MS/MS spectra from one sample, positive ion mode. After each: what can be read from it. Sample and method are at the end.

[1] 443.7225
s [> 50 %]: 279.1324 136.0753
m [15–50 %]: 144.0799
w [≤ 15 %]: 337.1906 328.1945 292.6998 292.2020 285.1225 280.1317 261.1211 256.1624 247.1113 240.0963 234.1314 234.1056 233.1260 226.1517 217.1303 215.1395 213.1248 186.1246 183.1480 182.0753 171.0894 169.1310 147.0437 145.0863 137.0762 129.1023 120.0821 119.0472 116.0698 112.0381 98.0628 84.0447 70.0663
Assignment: Fragments with one fitting formula: 136.0753 C8H10NO+, 129.1023 C6H13N2O+, 116.0698 C5H10NO2+. Commonly read as 136.0753 (tyrosine immonium), though other structures fit. No formula scored well. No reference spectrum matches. Eluted at 2.9 min.

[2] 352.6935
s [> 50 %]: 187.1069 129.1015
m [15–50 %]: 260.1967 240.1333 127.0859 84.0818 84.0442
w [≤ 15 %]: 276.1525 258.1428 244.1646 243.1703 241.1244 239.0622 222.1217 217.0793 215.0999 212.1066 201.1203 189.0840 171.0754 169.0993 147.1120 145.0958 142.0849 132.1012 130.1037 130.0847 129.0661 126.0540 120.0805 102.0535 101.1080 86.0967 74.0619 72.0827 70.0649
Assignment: Fragments with one fitting formula: 129.1015 C6H13N2O+, 129.0661 C5H9N2O2+, 84.0442 C4H6NO+, 70.0649 C4H8N+. Commonly read as 84.0442 (glutamate or glutamine fragment), though other structures fit. No formula scored well. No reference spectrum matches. Eluted at 2.9 min.

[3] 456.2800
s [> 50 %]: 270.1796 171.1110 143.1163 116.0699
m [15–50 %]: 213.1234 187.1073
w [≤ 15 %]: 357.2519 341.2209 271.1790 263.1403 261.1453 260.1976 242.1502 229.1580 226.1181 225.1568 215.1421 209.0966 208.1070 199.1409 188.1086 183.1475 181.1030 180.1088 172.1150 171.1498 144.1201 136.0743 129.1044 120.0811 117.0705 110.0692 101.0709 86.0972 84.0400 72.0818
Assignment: Fragments with one fitting formula: 120.0811 C8H10N+, 116.0699 C5H10NO2+. No formula scored well. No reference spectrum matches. Eluted at 2.9 min.

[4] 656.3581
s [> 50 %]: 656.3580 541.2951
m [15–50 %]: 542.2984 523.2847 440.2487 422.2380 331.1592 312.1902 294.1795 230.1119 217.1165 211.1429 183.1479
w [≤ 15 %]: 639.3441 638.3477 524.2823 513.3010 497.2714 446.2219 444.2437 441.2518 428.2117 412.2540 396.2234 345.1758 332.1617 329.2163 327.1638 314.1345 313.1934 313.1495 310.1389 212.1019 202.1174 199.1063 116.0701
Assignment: Losses from the precursor: H2O to 638.3477. Fragments with one fitting formula: 116.0701 C5H10NO2+. No formula scored well. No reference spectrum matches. Eluted at 2.9 min.

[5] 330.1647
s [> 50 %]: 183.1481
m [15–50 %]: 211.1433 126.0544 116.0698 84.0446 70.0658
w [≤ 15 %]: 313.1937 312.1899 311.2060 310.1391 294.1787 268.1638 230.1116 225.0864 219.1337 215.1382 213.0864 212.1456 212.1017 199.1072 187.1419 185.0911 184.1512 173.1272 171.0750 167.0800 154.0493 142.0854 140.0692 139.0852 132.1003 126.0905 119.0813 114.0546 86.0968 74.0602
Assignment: Fragments with one fitting formula: 126.0544 C6H8NO2+, 114.0546 C5H8NO2+, 86.0968 C5H12N+, 84.0446 C4H6NO+, 74.0602 C3H8NO+. Commonly read as 84.0446 (glutamate or glutamine fragment), though other structures fit. No formula scored well. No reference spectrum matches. Eluted at 2.9 min.

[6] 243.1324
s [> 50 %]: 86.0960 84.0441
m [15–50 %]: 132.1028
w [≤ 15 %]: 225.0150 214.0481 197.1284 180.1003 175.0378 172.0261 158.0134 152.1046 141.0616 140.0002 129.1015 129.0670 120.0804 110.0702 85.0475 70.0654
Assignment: Fragments with one fitting formula: 120.0804 C8H10N+, 86.0960 C5H12N+, 84.0441 C4H6NO+. Commonly read as 86.0960 (leucine or isoleucine immonium), 84.0441 (glutamate or glutamine fragment), though other structures fit. No formula scored well. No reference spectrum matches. Eluted at 3.0 min.

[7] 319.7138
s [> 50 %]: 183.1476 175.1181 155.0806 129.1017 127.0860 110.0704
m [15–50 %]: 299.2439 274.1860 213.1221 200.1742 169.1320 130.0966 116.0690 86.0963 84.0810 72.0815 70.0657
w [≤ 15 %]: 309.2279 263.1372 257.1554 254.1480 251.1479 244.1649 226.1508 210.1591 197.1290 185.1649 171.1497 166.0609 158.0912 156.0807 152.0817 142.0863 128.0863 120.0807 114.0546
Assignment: Fragments with one fitting formula: 114.0546 C5H8NO2+, 86.0963 C5H12N+, 84.0810 C5H10N+. Commonly read as 86.0963 (leucine or isoleucine immonium), 84.0810 (lysine or pipecolate immonium), though other structures fit. No formula scored well. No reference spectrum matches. Eluted at 3.0 min.

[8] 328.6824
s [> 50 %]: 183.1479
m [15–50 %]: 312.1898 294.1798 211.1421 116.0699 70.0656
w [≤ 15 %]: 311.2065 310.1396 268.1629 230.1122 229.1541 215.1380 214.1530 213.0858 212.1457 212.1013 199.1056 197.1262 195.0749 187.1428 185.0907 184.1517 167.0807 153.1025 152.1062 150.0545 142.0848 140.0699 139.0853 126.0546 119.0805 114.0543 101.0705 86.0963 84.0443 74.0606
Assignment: Fragments with one fitting formula: 116.0699 C5H10NO2+, 114.0543 C5H8NO2+, 86.0963 C5H12N+, 84.0443 C4H6NO+. No formula scored well. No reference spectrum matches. Eluted at 3.0 min.

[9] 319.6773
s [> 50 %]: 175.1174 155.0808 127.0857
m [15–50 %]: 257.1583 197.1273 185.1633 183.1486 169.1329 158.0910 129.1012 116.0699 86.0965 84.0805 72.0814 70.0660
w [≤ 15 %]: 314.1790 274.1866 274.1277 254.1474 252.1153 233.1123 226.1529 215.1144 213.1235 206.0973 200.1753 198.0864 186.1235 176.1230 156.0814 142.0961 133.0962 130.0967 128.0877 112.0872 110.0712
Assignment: Fragments with one fitting formula: 116.0699 C5H10NO2+, 112.0872 C5H10N3+, 110.0712 C5H8N3+, 86.0965 C5H12N+, 84.0805 C5H10N+. Commonly read as 86.0965 (leucine or isoleucine immonium), 84.0805 (lysine or pipecolate immonium), though other structures fit. No formula scored well. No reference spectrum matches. Eluted at 3.0 min.

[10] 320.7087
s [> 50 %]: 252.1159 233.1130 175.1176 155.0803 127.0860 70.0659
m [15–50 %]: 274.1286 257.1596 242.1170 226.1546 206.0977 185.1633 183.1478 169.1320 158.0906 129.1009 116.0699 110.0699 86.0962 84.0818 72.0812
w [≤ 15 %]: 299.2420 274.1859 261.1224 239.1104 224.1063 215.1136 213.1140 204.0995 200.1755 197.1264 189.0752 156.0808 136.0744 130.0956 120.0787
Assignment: Fragments with one fitting formula: 116.0699 C5H10NO2+, 86.0962 C5H12N+. Commonly read as 86.0962 (leucine or isoleucine immonium), though other structures fit. No formula scored well. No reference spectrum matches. Eluted at 3.0 min.

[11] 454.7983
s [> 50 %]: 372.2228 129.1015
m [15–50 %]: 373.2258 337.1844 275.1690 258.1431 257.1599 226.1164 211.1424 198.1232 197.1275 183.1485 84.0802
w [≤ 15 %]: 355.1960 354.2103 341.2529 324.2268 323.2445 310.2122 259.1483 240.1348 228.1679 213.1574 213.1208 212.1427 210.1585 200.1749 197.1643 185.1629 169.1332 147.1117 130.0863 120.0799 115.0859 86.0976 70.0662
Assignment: Fragments with one fitting formula: 169.1332 C9H17N2O+, 130.0863 C6H12NO2+, 115.0859 C5H11N2O+, 84.0802 C5H10N+. Commonly read as 84.0802 (lysine or pipecolate immonium), though other structures fit. No formula scored well. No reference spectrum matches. Eluted at 3.0 min.

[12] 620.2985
s [> 50 %]: 620.2987 [C26H43N7NaO9+ precursor]
m [15–50 %]: 603.2726 [C26H40N6NaO9+ loss of NH3] 540.0033
w [≤ 15 %]: 605.2769 604.2750 577.2748 576.2721 559.2450 558.0137 548.2457 541.0066 532.2898 531.2881 [C24H40N6NaO6+ loss of C2H3NO3] 507.2611 506.2566 505.2732 [C22H38N6NaO6+ loss of C4H5NO3] 488.2546 487.2612 [C21H40N2NaO9+ loss of C5H3N5] 477.9872 477.2149 475.9920 462.2309 455.9846 430.2401 415.9693 413.9733 393.9658 363.1984 351.9568 331.9516 327.1651 256.1298 244.1636 244.1298 230.1129 183.1474
Assignment: Ion C26H43N7NaO9+, likely [M+Na]+ of C26H43N7O9; structure open. This ion alone may not settle the call. Eluted at 3.0 min.

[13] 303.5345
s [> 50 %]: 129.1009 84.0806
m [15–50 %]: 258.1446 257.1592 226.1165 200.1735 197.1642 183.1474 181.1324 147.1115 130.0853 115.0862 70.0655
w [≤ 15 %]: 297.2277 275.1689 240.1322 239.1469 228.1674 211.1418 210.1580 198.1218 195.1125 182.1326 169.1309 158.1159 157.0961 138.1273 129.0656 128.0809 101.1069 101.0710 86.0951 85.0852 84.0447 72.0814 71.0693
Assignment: Fragments with one fitting formula: 101.0710 C4H9N2O+, 84.0806 C5H10N+, 84.0447 C4H6NO+, 70.0655 C4H8N+. Commonly read as 84.0806 (lysine or pipecolate immonium), 70.0655 (proline immonium), though other structures fit. No formula scored well. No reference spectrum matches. Eluted at 3.0 min.

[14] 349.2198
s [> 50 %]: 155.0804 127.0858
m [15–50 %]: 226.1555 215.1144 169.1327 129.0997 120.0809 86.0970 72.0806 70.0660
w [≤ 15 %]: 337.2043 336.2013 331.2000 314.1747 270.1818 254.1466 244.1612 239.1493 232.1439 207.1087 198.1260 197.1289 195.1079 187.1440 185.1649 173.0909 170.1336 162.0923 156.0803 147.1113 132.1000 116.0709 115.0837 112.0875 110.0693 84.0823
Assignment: Fragments with one fitting formula: 120.0809 C8H10N+, 116.0709 C5H10NO2+, 72.0806 C4H10N+. Commonly read as 120.0809 (phenylalanine immonium), though other structures fit. No formula scored well. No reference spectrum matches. Eluted at 3.0 min.

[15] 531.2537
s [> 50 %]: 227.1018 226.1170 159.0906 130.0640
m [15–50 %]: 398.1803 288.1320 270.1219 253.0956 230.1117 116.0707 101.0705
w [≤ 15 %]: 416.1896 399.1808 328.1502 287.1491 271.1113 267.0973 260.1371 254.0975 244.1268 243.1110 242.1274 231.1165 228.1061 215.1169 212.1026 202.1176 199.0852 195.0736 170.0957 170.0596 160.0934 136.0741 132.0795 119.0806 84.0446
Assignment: Fragments with one fitting formula: 170.0957 C12H12N+, 116.0707 C5H10NO2+, 101.0705 C4H9N2O+, 84.0446 C4H6NO+. No formula scored well. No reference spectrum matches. Eluted at 3.1 min.

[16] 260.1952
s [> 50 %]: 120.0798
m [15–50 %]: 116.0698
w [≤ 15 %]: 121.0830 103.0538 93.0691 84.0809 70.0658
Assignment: Fragments with one fitting formula: 84.0809 C5H10N+. No formula scored well. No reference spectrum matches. Eluted at 3.1 min.

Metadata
Source given for the study: food fermentation metagenome
Mass spectrometer: maXis
Study design: Untargeted metabolomics of a wide range of commercial cheeses from the Global FoodOmics project, extracted with ethanol. The design compares cheese types and styles, with blanks and standards as controls.
Preparation in this study: Standard ethanol extraction; C18 reversed-phase UHPLC on a Bruker maXis Impact, positive polarity LC-MS/MS.
Extract: ethanol
Food category: Cheese_goat_semi_hard_or_soft
Material: natural cheese
Method: C18 RP-UHPLC, positive, maXis Impact
Title: GFOP - Food - Plate7 cheese
